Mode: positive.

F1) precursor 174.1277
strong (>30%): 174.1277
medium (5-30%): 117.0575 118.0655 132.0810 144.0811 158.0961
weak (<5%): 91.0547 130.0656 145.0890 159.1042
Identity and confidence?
Likely 2,2,4-Trimethyl-1,2-dihydroquinoline, CC1=CC(C)(C)Nc2ccccc21 (C12H15N, [M+H]+). (p = 0.84). Retention 143 s.
Annotated peaks: 91.0547 C7H7+; 117.0575 C8H7N+•; 118.0655 C8H8N+; 130.0656 C9H8N+; 132.0810 C9H10N+; 144.0811 C10H10N+; 145.0890 C10H11N+•; 158.0961 C11H12N+; 159.1042 C11H13N+•; 174.1277 precursor
Chance of each structure for C12H15N [M+H]+: 2,2,4-Trimethyl-1,2-dihydroquinoline, CC1=CC(C)(C)Nc2ccccc21, p=84%; none of these, p=16%

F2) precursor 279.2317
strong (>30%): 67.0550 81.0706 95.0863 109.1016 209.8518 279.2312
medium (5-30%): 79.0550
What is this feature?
The ion is C18H31O2+. (p = 1.00). Retention 167 s.
Annotated peaks: 67.0550 C5H7+; 79.0550 C6H7+; 81.0706 C6H9+; 95.0863 C7H11+; 109.1016 C8H13+; 279.2312 precursor

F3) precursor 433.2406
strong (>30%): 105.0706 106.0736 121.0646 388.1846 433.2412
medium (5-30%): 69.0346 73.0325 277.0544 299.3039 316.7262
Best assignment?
Tentative composition C24H34NO6+. What was isolated is the M+1 isotope of that ion. Retention 167 s.

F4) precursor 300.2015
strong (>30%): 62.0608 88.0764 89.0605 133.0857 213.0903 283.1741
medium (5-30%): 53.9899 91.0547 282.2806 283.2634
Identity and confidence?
The ion is C12H30NO7+. This ion alone may not settle the call. Retention 196 s.

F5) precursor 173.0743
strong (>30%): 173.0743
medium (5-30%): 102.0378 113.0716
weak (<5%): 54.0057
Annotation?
Ion C7H13N2OS+, likely [M+H]+ of C7H12N2OS; structure open. (p = 0.74). Retention 202 s.
Annotated peaks: 102.0378 C4H8NS+; 113.0716 C5H9N2O+; 173.0743 precursor
Chance of each structure for C7H12N2OS [M+H]+: CC1CN2C(C=O)CNC2S1, p=22%; 7-(methylamino)-5-thia-1-azabicyclo[4.2.0]octan-8-one, CNC1C(=O)N2CCCSC12, p=4%; none of these, p=74%

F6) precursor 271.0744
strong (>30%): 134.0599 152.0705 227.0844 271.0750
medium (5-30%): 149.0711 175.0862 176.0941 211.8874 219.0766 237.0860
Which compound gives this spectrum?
Tentatively Cc1ncc(CO)c(C2NC(C(=O)O)CS2)c1O (C11H14N2O4S, [M+H]+). (p = 0.54). Retention 316 s.
Annotated peaks: 134.0599 C8H8NO+; 149.0711 C8H9N2O+; 152.0705 C8H10NO2+; 175.0862 C10H11N2O+; 176.0941 C10H12N2O+•; 219.0766 C11H11N2O3+; 271.0750 precursor
Chance of each structure for C11H14N2O4S [M+H]+: Cc1ncc(CO)c(C2NC(C(=O)O)CS2)c1O, p=54%; Cc1ncc(CO)c(C=NC(CS)C(=O)O)c1O (in silico), p=7%; none of these, p=39%

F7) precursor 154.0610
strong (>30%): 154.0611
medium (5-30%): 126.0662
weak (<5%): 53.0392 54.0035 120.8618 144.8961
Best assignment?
Ion C6H8N3O2+, likely [M+H]+ of C6H7N3O2; structure open. (p = 0.76). Retention 358 s.
Annotated peaks: 53.0392 C4H5+; 126.0662 C5H8N3O+; 154.0611 precursor
Chance of each structure: 6-diazo-5-oxo-L-norleucine, [N-]=[N+]=CC(=O)CCC(N)C(=O)O as [M+H-H2O]+, p=14%; Cc1cnc(NC=O)[nH]c1=O as [M+H]+ (in silico), p=9%; none of these, p=77%

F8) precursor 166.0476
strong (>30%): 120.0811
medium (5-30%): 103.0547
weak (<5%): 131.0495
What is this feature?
Unassigned. The spectrum may be mixed. Retention 411 s.

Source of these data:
Source: Homo sapiens
Instrument: Thermo Q Exactive HF hybrid Orbitrap
Sample metadata: material: cultured PDAC cells; treatment: DON (6-diazo-5-oxo-L-norleucine); chromatography: HILIC; WatersTM CSH-C18 (2.1 x100 mm, 1.7 μm)
Dataset: Targeting Pancreatic Cancer Metabolic Dependencies through Glutamine Antagonism (Lipidomics-human)
